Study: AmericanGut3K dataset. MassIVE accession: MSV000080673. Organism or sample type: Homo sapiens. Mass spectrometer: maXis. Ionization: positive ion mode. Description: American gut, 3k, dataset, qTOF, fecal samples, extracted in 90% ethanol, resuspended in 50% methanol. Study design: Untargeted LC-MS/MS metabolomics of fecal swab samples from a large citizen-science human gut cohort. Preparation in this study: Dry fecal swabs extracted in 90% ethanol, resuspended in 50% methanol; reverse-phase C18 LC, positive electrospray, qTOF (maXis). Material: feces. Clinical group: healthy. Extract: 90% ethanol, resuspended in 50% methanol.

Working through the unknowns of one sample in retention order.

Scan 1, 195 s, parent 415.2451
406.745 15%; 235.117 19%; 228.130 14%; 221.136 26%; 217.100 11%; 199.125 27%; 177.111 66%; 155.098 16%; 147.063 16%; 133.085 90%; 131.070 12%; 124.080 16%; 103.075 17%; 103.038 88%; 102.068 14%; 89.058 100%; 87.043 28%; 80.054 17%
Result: Small ions: 103.038 C4H7O3+. Formula: undetermined. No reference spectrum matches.

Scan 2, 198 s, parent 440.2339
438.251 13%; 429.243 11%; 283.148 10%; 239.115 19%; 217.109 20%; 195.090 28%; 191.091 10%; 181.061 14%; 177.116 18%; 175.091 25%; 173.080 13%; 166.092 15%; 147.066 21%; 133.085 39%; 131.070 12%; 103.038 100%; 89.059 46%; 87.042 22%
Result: Small ions: 131.070 C6H11O3+, 103.038 C4H7O3+, 89.059 C4H9O2+. Often a marker: 89.059 (polyethylene glycol unit); isomers are possible. Formula: undetermined. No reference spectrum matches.

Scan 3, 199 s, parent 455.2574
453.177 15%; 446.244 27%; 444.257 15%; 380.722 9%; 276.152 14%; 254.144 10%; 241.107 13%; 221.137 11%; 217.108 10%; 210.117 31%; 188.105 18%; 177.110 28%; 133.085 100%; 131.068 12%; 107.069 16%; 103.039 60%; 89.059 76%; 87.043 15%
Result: Small ions: 103.039 C4H7O3+, 89.059 C4H9O2+. Often a marker: 89.059 (polyethylene glycol unit); isomers are possible. Formula: undetermined. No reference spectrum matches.

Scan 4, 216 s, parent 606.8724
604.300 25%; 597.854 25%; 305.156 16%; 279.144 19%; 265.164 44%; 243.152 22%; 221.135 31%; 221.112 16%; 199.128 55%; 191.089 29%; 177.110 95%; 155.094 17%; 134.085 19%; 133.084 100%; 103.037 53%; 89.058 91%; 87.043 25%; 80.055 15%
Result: Small ions: 87.043 C4H7O2+. Formula: undetermined. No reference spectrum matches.

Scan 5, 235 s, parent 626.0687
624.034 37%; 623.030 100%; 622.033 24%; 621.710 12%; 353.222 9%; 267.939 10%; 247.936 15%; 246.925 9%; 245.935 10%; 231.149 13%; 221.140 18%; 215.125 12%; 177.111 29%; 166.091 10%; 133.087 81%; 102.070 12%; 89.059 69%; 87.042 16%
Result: Small ions: 133.087 C6H13O3+, 89.059 C4H9O2+. Often a marker: 133.087 (polyethylene glycol unit), 89.059 (polyethylene glycol unit); isomers are possible. Formula: undetermined. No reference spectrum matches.

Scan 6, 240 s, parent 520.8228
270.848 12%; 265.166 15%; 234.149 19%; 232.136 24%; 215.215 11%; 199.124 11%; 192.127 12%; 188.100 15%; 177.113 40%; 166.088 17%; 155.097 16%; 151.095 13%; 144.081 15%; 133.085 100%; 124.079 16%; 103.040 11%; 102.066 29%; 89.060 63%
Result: Small ions: 144.081 C10H10N+, 89.060 C4H9O2+. Often a marker: 89.060 (polyethylene glycol unit); isomers are possible. Formula: undetermined. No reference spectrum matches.

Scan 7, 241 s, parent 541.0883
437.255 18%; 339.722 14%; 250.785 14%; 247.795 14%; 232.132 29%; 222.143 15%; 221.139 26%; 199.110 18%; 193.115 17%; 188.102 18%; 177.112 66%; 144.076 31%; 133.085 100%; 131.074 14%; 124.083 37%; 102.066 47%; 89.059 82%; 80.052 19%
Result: Small ions: 144.076 C5H10N3O2+, 102.066 C3H8N3O+, 89.059 C4H9O2+. Often a marker: 89.059 (polyethylene glycol unit); isomers are possible. Formula: undetermined. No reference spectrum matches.

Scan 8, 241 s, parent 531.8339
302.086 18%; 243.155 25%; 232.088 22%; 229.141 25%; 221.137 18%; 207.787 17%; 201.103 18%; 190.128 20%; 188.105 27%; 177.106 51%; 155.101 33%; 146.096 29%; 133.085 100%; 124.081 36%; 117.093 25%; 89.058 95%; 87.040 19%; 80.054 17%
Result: Small ions: 146.096 C10H12N+. Formula: undetermined. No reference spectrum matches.

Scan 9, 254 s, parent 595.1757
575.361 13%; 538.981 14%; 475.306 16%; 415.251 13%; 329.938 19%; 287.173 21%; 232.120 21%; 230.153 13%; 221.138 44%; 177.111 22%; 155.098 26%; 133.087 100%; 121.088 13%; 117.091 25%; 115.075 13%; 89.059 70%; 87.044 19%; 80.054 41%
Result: Small ions: 89.059 C4H9O2+, 87.044 C4H7O2+. Often a marker: 89.059 (polyethylene glycol unit); isomers are possible. Formula: undetermined. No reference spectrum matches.

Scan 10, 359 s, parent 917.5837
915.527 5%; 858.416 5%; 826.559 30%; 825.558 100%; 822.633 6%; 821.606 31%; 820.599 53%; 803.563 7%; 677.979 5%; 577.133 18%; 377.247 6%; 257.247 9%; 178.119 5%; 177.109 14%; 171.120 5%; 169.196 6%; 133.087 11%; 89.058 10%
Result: Small ions: 169.196 C12H25+, 133.087 C6H13O3+. Formula: undetermined. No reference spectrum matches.

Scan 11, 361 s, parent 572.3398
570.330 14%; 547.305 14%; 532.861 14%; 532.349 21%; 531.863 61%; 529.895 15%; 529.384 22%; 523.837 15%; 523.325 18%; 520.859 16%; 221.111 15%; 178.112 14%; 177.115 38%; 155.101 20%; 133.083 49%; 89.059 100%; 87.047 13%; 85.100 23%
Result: Likely [N-]=[N+]=NCCOCCOCCOCCOCCOCCOCCOCCOCCOCCOCCOCCO (C24H49N3O12, [M+H]+).

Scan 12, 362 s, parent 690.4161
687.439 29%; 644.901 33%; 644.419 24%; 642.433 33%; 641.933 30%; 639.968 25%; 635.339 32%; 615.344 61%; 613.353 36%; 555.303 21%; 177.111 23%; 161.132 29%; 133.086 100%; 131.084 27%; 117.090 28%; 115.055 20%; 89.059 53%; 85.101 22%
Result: Small ions: 161.132 C12H17+, 115.055 C9H7+, 89.059 C4H9O2+, 85.101 C6H13+. Often a marker: 89.059 (polyethylene glycol unit); isomers are possible. Formula: undetermined. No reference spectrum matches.

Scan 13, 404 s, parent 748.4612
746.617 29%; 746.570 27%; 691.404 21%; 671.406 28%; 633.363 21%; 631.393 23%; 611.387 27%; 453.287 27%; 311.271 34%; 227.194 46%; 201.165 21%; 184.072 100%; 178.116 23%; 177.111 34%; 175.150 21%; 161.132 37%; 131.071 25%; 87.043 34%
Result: Small ions: 161.132 C12H17+, 131.071 C6H11O3+. Formula: undetermined. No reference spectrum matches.

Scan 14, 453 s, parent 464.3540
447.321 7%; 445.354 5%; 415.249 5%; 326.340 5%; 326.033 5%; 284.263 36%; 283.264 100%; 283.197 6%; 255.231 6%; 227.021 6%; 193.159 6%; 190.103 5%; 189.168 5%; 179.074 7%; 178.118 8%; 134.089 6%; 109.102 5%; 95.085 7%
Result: Small ions: 109.102 C8H13+, 95.085 C7H11+. Formula: undetermined. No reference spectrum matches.

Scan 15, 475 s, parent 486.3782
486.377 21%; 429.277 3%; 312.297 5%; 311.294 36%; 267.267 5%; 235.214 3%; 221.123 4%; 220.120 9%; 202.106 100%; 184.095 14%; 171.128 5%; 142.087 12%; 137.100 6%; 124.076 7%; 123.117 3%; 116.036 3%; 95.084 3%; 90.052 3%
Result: Tentative composition C27H52NO6+.
Assigned peaks: m/z 486.377 C27H52NO6+ (precursor) | m/z 311.294 C20H39O2+ (loss of C7H13NO4) | m/z 267.267 C18H35O+ | m/z 202.106 C9H16NO4+ | m/z 142.087 C7H12NO2+ | m/z 124.076 C7H10NO+

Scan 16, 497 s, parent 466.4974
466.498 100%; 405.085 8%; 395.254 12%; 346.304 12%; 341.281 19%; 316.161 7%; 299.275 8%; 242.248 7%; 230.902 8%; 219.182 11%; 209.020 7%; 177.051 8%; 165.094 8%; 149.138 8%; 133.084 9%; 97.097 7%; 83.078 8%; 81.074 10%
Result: Tentative composition C31H64NO+. A better scan would help confirm this.

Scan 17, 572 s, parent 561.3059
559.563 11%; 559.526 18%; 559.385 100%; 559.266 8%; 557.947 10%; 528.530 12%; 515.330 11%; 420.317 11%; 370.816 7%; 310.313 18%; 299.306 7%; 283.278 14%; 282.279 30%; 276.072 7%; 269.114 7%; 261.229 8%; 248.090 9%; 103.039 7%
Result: Small ions: 103.039 C4H7O3+. Formula: undetermined. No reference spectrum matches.
